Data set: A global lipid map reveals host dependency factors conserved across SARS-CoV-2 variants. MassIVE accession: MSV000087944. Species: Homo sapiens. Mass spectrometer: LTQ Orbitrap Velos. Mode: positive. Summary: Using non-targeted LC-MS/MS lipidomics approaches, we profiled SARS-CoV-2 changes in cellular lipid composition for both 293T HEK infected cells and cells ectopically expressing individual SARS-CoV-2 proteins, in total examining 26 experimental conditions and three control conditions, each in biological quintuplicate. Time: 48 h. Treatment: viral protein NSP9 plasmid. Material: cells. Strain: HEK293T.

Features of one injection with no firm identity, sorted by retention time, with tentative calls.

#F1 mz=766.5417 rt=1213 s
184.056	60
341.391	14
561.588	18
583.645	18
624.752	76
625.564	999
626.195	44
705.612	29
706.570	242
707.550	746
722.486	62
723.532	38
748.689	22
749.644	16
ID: Best ion formula, uncertain: C43H77NO8P+.

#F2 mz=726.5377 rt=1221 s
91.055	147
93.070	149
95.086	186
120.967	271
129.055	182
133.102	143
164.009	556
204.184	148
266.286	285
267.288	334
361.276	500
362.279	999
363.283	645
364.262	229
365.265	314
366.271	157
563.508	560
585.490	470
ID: Best ion formula, uncertain: C41H75NO7P+. Class: Glycerophospholipids. The selected precursor is its M+2 isotope peak. Estimated probability 0.88.

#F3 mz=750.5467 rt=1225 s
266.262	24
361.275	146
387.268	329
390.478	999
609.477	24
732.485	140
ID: Best ion formula, uncertain: C43H77NO7P+. Some main peaks are unassigned, so the spectrum may be mixed.
